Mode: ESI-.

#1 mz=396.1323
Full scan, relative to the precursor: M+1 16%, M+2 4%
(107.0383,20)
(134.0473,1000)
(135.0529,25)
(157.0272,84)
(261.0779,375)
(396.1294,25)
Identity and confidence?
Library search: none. Ranked ion formulas (unconfirmed): C17H23N3O6P- 0.32. Eluted at 2.8 min.

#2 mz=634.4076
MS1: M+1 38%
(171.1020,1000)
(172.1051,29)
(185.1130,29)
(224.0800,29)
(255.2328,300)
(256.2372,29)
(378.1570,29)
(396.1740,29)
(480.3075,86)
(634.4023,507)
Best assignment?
C32H61NO9P-; most likely C32H62NO9P as [M-H]-. No structure assigned. Class: Glycerophospholipids. Eluted at 2.7 min.
Structure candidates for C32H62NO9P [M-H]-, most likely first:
- CCCCCCCCCCCCCCCC(=O)OCC(COP(=O)(O)OCCN(C)C)OC(=O)CCCCCCCC=O (0.15)
- not listed (0.85)
Peaks:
- 634.4023: precursor
- 480.3075: C23H47NO7P- (C9H14O2 lost)
- 255.2328: C16H31O2-
- 171.1020: C9H15O3-

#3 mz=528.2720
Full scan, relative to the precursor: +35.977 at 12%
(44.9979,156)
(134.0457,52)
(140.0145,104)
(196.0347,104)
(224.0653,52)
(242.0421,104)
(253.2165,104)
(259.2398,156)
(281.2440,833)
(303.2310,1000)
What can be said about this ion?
C26H43NO8P-; most likely C26H44NO8P as [M-H]-. No structure assigned. Class: Glycerophospholipids. A better scan would help confirm this. Eluted at 2.8 min.
Structure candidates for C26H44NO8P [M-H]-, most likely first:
- CCCCCC=CCC=CCC=CCC=CCCCC(=O)OC(COC=O)COP(=O)(O)OCCN (in silico) (0.09)
- CCCCCC=CCC=CCC=CCC=CCCCC(=O)OCC(COP(=O)(O)OCCN)OC=O (in silico) (0.04)
- not listed (0.87)
Peaks:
- 303.2310: C20H31O2-
- 253.2165: C16H29O2-
- 242.0421: C6H13NO7P-
- 134.0457: C4H8NO4-
- 44.9979: CHO2-

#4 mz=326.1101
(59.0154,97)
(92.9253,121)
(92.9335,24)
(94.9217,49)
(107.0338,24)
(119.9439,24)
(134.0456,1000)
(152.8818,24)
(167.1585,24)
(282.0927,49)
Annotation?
[M+CH3COO]- of C10H13N5O4; best candidate, uncertain: Adenosine, Nc1ncnc2c1ncn2C1OC(CO)C(O)C1O. Class: Purine nucleosides. A better scan would help confirm this. Eluted at 2.7 min.
Structure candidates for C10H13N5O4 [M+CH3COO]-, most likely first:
- Adenosine, Nc1ncnc2c1ncn2C1OC(CO)C(O)C1O (0.67)
- not listed (0.33)
Peaks:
- 134.0456: C4H8NO4- (C8H8N4O2 lost)

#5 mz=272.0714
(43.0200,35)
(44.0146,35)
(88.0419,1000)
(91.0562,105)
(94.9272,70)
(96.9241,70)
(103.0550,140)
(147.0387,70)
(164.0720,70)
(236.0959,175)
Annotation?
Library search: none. No confident formula. Neutral losses: HCl to 236.0959. Fragments with one fitting formula: 91.0562 C7H7-. Eluted at 2.8 min.

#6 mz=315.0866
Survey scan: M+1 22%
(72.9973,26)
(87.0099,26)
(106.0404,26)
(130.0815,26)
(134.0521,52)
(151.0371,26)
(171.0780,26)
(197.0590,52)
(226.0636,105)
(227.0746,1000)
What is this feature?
Tentative composition C17H15O6-. A better scan would help confirm this. Some main peaks are unassigned, so the spectrum may be mixed. Eluted at 2.7 min.

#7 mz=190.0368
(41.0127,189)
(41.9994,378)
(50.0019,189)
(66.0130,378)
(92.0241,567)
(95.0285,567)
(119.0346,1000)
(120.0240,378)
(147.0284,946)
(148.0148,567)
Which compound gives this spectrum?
C7H4N5O2-; most likely C7H5N5O2 as [M-H]-. No structure assigned. Some main peaks are unassigned, so the spectrum may be mixed. Eluted at 2.7 min.

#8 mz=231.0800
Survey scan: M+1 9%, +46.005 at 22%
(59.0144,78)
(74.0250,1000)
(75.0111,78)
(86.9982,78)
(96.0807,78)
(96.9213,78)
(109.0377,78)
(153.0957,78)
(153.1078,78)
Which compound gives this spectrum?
C9H15N2O3S-; most likely C9H16N2O3S as [M-H]-. No structure assigned. Class: Carboxylic acids and derivatives. A better scan would help confirm this. Eluted at 2.8 min.
Structure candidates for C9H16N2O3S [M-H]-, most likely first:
- CCCC1NC(C(=O)NCC(=O)O)CS1 (in silico) (0.07)
- CC(C)C1NC(C(=O)NCC(=O)O)CS1 (in silico) (0.04)
- CC1NC(C(=O)NCC(=O)O)C(C)(C)S1 (in silico) (0.03)
- not listed (0.86)
Peaks:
- 96.0807: C6H10N- (C3H5NO3S lost)
- 74.0250: C2H4NO2- (C7H11NOS lost)
- 59.0144: C2H3O2- (C7H12N2OS lost)

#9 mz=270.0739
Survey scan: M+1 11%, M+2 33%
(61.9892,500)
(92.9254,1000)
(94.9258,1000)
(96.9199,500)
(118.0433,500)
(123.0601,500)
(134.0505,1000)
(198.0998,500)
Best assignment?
Tentative composition C9H17ClNO6-. Another ion of the same compound would help confirm this. Some main peaks are unassigned, so the spectrum may be mixed. Eluted at 2.7 min.

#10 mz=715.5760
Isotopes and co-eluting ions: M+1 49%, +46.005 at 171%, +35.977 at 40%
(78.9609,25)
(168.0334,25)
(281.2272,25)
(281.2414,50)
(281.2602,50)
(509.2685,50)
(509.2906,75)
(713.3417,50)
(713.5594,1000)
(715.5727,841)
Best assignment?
Tentative composition C40H80N2O6P-. A better scan would help confirm this. Eluted at 2.9 min.

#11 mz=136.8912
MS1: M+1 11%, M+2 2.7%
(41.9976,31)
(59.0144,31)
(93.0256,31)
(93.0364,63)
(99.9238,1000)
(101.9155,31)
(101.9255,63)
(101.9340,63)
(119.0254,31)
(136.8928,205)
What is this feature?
Likely inorganic or metal-containing ion. Eluted at 2.7 min.

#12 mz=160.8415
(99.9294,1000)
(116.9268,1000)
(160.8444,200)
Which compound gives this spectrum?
Likely inorganic or metal-containing ion. Eluted at 2.9 min.

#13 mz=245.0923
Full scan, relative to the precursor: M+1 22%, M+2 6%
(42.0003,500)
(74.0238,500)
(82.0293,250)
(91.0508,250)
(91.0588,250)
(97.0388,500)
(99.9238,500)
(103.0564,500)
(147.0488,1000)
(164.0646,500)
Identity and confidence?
Tentative composition C13H13N2O3-. A better scan would help confirm this. Some main peaks are unassigned, so the spectrum may be mixed. Eluted at 2.7 min.

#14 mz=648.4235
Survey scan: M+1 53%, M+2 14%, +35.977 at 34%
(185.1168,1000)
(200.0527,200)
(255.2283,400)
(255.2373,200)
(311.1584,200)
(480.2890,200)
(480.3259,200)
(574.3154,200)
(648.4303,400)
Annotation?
Tentative composition C33H63NO9P-. Eluted at 2.6 min.
Peaks:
- 648.4303: precursor
- 185.1168: C10H17O3-

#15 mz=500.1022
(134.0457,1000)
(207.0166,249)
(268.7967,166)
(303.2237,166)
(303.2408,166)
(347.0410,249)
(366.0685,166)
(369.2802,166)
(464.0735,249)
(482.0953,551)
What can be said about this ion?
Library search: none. Ranked ion formulas (unconfirmed): C20H22NO14- 0.79. Top candidate: [M-H]- of C20H23NO14. If C20H22NO14-: main product ions: 482.0953 C20H20NO13-, 366.0685 C12H16NO12-, 347.0410 C16H11O9-, 134.0457 C4H8NO4-. Neutral losses: H2O to 482.0953. Eluted at 2.8 min.

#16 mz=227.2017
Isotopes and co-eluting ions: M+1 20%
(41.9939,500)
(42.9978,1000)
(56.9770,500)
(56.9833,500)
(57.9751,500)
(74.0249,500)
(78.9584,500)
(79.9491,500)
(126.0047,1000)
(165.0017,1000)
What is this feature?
Tentative composition C14H27O2-. A better scan would help confirm this. Some main peaks are unassigned, so the spectrum may be mixed. Eluted at 2.9 min.

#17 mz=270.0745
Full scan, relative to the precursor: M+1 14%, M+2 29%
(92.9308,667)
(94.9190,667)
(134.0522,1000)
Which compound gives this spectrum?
Tentative composition C9H17ClNO6-. Another ion of the same compound would help confirm this. Some main peaks are unassigned, so the spectrum may be mixed. Eluted at 2.8 min.

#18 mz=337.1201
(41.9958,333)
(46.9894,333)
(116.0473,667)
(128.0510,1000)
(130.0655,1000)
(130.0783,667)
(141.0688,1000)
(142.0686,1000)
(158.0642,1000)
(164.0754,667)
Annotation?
Tentative composition C19H17N2O4-. Some main peaks are unassigned, so the spectrum may be mixed. Eluted at 2.9 min.

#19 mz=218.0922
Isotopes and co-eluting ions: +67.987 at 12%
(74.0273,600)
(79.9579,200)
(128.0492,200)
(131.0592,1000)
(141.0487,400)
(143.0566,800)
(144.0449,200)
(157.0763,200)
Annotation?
Tentative composition C11H12N3O2-. Some main peaks are unassigned, so the spectrum may be mixed. Eluted at 2.9 min.

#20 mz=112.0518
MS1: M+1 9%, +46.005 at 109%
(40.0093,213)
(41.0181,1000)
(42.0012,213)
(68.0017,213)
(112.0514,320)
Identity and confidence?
The ion is C4H6N3O-. A better scan would help confirm this. Some main peaks are unassigned, so the spectrum may be mixed. Eluted at 2.8 min.

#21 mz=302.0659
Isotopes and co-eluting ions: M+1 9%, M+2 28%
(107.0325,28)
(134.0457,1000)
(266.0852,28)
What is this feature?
[M+Cl]- of C10H13N5O4; probably Adenosine, Nc1ncnc2c1ncn2C1OC(CO)C(O)C1O or a near isomer. Eluted at 2.8 min.
Structure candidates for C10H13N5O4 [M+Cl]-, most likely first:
- Adenosine, Nc1ncnc2c1ncn2C1OC(CO)C(O)C1O (0.22)
- 2-(hydroxymethyl)-5-(2-imino-1H-purin-9-yl)oxolane-3,4-diol, N=c1nc2c(c[nH]1)ncn2C1OC(CO)C(O)C1O (0.04)
- not listed (0.74)
Peaks:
- 134.0457: C4H8NO4- (C6H5ClN4 lost)

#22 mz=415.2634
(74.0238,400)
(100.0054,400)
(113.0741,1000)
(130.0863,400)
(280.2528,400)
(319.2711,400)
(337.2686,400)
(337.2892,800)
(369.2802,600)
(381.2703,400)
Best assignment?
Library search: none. No confident formula. Fragments with one fitting formula: 100.0054 C3H2NO3-, 74.0238 C2H4NO2-. Often a marker: 74.0238 (glycinate); isomers are possible. Eluted at 2.8 min.

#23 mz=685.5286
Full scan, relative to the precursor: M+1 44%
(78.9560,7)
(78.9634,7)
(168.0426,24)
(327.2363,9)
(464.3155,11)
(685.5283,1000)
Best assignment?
Tentative composition C38H74N2O6P-. Eluted at 2.9 min.
Peaks:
- 685.5283: precursor
- 464.3155: C23H47NO6P-
- 168.0426: C4H11NO4P-

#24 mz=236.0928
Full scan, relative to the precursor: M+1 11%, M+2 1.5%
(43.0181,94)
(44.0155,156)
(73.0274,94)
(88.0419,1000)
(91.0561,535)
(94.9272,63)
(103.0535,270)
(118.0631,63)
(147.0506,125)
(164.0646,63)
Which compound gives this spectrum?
The ion is C12H14NO4-. A better scan would help confirm this. Eluted at 2.7 min.

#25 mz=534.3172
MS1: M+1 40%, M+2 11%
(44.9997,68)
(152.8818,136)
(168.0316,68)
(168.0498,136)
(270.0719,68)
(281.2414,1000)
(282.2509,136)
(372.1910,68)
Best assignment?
Tentatively the lipid PE 21:1 (C26H50NO8P, [M-H]-). A better scan would help confirm this. Eluted at 2.7 min.
Peaks:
- 168.0316: C7H6NO4-

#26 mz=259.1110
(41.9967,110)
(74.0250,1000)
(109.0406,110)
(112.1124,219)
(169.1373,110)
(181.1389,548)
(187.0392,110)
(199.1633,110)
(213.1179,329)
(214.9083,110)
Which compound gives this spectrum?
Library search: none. No confident formula. Fragments with one fitting formula: 112.1124 C7H14N-, 74.0250 C2H4NO2-. Often a marker: 74.0250 (glycinate); isomers are possible. Eluted at 2.7 min.

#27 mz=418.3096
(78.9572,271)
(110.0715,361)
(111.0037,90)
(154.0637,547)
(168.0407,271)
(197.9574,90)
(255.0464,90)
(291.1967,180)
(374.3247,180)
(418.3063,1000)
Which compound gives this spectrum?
Tentative composition C22H45NO4P-. Another ion of the same compound would help confirm this. Eluted at 2.9 min.

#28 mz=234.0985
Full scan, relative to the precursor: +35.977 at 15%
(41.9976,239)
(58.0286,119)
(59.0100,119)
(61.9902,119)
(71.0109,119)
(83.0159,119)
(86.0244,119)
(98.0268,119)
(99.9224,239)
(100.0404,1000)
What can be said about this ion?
Tentative composition C9H16NO6-. Eluted at 2.7 min.
Peaks:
- 100.0404: C4H6NO2- (C5H10O4 lost)
- 86.0244: C3H4NO2- (C6H12O4 lost)
- 58.0286: C2H4NO- (C7H12O5 lost)
- 41.9976: CNO- (C8H16O5 lost)

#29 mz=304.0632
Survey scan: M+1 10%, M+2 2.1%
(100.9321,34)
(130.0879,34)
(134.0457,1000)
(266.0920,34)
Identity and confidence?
[M+Cl]- of C10H13N5O4; probably Adenosine, Nc1ncnc2c1ncn2C1OC(CO)C(O)C1O or a near isomer. What was isolated is the M+2 isotope of that ion. Eluted at 2.8 min.

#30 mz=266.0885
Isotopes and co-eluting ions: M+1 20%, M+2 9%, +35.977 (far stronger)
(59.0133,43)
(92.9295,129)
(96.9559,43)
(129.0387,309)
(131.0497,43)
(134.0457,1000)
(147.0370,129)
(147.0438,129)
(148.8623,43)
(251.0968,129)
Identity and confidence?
[M-H]- of C10H13N5O4; probably Adenosine, Nc1ncnc2c1ncn2C1OC(CO)C(O)C1O or a near isomer. A better scan would help confirm this. Eluted at 2.8 min.
Structure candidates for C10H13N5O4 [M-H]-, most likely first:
- Adenosine, Nc1ncnc2c1ncn2C1OC(CO)C(O)C1O (0.47)
- 4-(6-aminopurin-9-yl)-2-(hydroxymethyl)oxolane-3,4-diol, Nc1ncnc2c1ncn2C1(O)COC(CO)C1O (0.04)
- not listed (0.49)
Peaks:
- 134.0457: C4H8NO4- (C6H4N4 lost)
- 59.0133: C2H3O2-

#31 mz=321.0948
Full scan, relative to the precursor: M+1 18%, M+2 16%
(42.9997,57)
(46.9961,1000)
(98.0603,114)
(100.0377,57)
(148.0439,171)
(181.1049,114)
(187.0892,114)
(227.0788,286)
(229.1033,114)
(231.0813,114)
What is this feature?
[M-H]- of C12H22N2O4S2; a weak lead is CSCCC(NC(=O)C(CCSC)NC(C)=O)C(=O)O or something close to it. Class: Carboxylic acids and derivatives. Eluted at 2.7 min.
Structure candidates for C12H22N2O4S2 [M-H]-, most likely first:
- CSCCC(NC(=O)C(CCSC)NC(C)=O)C(=O)O (0.70)
- not listed (0.30)
Peaks:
- 231.0813: C9H15N2O3S- (C3H6OS lost)
- 229.1033: C10H17N2O2S- (C2H4O2S lost)
- 227.0788: C8H19O3S2- (C4H2N2O lost)
- 181.1049: C11H17S- (CH4N2O4S lost)
- 148.0439: C5H10NO2S- (C7H11NO2S lost)
- 98.0603: C5H8NO-
- 46.9961: CH3S-

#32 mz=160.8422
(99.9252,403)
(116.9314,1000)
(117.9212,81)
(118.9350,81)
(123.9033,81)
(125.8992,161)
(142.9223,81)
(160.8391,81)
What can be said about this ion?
Likely inorganic or metal-containing ion. A better scan would help confirm this. The spectrum may be mixed. Eluted at 2.7 min.

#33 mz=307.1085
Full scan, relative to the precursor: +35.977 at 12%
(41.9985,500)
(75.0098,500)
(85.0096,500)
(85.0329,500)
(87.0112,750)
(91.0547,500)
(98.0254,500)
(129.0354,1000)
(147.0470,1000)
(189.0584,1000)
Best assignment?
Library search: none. No confident formula. Fragments with one fitting formula: 98.0254 C4H4NO2-, 75.0098 C2H3O3-. Eluted at 2.9 min.

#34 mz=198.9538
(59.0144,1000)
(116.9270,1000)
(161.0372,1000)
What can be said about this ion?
Likely inorganic or metal-containing ion. A better scan would help confirm this. The spectrum may be mixed. Eluted at 2.8 min.

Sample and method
Organism: Homo sapiens
Acquired on: ABI Sciex 6600 TripleTOF
Study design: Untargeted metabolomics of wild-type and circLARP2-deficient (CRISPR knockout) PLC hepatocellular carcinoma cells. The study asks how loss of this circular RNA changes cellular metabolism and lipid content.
Sample: genotype: wild type; material: Cultured cells; strain: PLC/PRF/5 (PLC) hepatocellular carcinoma cell line; chromatography: HILIC; ACQUITY UPLC BEH Amide (100 x 2.1mm,1.7um)
Dataset: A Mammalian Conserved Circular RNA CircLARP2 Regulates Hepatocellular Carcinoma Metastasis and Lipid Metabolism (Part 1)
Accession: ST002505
